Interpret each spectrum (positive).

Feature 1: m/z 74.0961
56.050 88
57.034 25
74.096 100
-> The ion is C4H12N+. May be an in-source fragment. RT 149 s.

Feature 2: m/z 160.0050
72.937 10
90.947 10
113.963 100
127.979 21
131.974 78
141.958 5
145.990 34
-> Reads as inorganic or metal-containing ion. RT 150 s.

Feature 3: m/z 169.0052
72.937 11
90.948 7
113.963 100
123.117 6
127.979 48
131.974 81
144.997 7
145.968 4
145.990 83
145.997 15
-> Probably not a sample metabolite as such: iron adduct ion, FeC5H9N2O+. RT 150 s.

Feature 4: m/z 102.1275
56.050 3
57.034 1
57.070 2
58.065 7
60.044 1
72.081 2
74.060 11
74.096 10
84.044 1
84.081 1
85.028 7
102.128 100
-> The ion is C6H16N+. RT 151 s.

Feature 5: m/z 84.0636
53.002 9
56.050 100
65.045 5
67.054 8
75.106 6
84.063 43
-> C4H7N2+; most likely C4H6N2 as [M+H]+. No structure assigned. The selected precursor is its M+1 isotope peak. RT 151 s.

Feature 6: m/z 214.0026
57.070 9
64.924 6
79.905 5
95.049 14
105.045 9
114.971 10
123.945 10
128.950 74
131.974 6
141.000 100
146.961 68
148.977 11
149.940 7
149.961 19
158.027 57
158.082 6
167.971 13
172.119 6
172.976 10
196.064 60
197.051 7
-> Small ions: 105.045 C6H5N2+. RT 151 s.

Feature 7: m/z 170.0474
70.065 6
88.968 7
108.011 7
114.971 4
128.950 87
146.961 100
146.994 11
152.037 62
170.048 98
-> The ion is C4H12NO4S+. RT 151 s.

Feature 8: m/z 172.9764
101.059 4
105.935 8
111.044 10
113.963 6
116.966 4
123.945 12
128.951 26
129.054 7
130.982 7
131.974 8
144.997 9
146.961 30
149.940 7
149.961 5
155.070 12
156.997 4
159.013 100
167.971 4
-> Reads as inorganic or metal-containing ion. RT 151 s.

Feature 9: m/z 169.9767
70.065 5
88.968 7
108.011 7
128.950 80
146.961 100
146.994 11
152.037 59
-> Probably not a sample metabolite as such: iron adduct ion, FeC4H6N2O2+. RT 152 s.

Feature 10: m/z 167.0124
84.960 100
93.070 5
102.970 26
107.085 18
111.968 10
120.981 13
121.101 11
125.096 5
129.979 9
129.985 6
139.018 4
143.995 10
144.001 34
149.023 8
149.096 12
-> Reads as inorganic or metal-containing ion. A better scan would help confirm this. RT 152 s.

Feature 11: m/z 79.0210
61.011 18 C2H5S+ (loss of H2O)
62.018 3
63.998 52
79.021 100 C2H7OS+ precursor
-> Dimethyl sulfoxide, C[S+](C)[O-]; C2H6OS, [M+H]+. No standard was run. RT 153 s.
Structure candidates for C2H6OS [M+H]+, most likely first: Dimethyl sulfoxide, C[S+](C)[O-]: 0.90; other: 0.10

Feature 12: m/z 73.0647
53.002 8
53.039 5
55.054 89 C4H7+ (loss of H2O)
56.050 6
56.058 7
73.065 100 C4H9O+ precursor
-> C4H9O+; most likely C4H8O as [M+H]+. No structure assigned. Likely class: Organooxygen compounds. RT 154 s.
Structure candidates for C4H8O [M+H]+, most likely first: 2-methylpropanal, CC(C)C=O: 0.15; Butanone, CCC(C)=O: 0.15; Butanal, CCCC=O: 0.14; other: 0.56

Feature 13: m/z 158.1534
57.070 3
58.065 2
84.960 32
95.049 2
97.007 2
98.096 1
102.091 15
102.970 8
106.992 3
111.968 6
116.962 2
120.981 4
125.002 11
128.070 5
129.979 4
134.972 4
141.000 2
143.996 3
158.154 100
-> The ion is C9H20NO+. A better scan would help confirm this. RT 154 s.

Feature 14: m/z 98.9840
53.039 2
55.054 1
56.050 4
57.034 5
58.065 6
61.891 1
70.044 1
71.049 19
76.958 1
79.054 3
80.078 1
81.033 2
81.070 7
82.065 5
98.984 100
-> Unassigned. RT 155 s.

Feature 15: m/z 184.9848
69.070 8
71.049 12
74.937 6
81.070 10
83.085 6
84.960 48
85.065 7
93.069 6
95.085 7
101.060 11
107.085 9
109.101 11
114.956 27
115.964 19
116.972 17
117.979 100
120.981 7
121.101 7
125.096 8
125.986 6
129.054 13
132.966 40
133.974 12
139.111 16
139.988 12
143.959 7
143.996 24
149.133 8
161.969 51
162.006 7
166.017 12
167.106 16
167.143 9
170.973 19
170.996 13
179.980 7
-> Reads as inorganic or metal-containing ion. A better scan would help confirm this. RT 155 s.

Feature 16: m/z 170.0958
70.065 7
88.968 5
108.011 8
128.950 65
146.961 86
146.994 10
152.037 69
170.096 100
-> The ion is C12H12N+. A better scan would help confirm this. Much of the strong signal is not assigned to this ion. RT 155 s.

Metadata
Mass spectrometer: Q Exactive HF
Sample: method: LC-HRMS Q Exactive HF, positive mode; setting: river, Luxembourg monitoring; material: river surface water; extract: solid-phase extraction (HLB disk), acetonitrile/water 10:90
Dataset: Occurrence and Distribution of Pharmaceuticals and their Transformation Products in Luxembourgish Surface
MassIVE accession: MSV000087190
